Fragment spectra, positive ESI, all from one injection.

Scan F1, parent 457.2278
84.0449 = 20 C4H6NO+
86.0970 = 4 C5H12N+
116.0707 = 8 C5H10NO2+
118.0864 = 40 C5H12NO2+
155.1177 = 4 C8H15N2O+
183.1128 = 100 C9H15N2O2+
184.1161 = 11
188.0706 = 13 C11H10NO2+
205.0968 = 5 C11H13N2O2+
211.1071 = 8 C10H15N2O3+
229.0969 = 4 C13H13N2O2+
229.1182 = 98 C10H17N2O4+
229.1578 = 7
230.1216 = 17
Result: Best ion formula, uncertain: C20H33N4O8+. Likely class: Carboxylic acids and derivatives. Retention 1.1 min.

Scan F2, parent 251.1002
87.0446 = 10 C4H7O2+
89.0602 = 21 C4H9O2+
95.0501 = 2 C6H7O+
99.0453 = 2
103.0393 = 26 C4H7O3+
107.0869 = 5
109.0659 = 3
110.0716 = 8
120.0824 = 14
121.0412 = 6
121.0858 = 7
125.0978 = 4
131.0702 = 8 C6H11O3+
133.0857 = 10 C6H13O3+
135.0819 = 2
136.0634 = 3 C7H8N2O+•
136.0751 = 11 C8H10NO+
137.0768 = 10
138.0540 = 4
152.0319 = 21 C5H7NNaO3+ (loss of C5H9NO)
166.0864 = 20 C9H12NO2+ (loss of CH4NNaO2)
191.0712 = 3
193.0868 = 4
205.0401 = 2
206.0846 = 4
207.1246 = 2
235.1112 = 20
251.1009 = 100 C10H16N2NaO4+ (precursor)
Result: Ion C10H16N2NaO4+, likely [M+Na]+ of C10H16N2O4; structure open. Retention 1.1 min.
Candidates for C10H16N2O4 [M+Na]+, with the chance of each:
- 3-(3,6-dioxo-5-propan-2-ylpiperazin-2-yl)propanoic acid, CC(C)C1NC(=O)C(CCC(=O)O)NC1=O (0.37)
- something else (0.63)

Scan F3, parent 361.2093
84.0450 = 5 C4H6NO+
86.0969 = 14 C5H12N+
102.0917 = 7 C5H12NO+
119.0817 = 14 C4H11N2O2+
132.1021 = 10 C6H14NO2+
140.0467 = 7
146.0601 = 16 C9H8NO+
155.0701 = 5 C8H11O3+
181.0500 = 5 C9H9O4+
188.0705 = 100 C11H10NO2+
195.0768 = 6 C9H11N2O3+
199.0603 = 8
205.0971 = 34 C11H13N2O2+
230.1151 = 13
303.1403 = 7
Result: Ion C20H29N2O4+, likely [M+H]+ of C20H28N2O4; structure open. Retention 1.1 min.

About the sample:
Listed for the study as a whole: Homo sapiens, environmental samples
MS platform: Orbitrap (Q-Exactive)
Study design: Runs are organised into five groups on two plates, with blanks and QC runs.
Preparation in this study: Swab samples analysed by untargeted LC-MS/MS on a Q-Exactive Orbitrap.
Material: swab
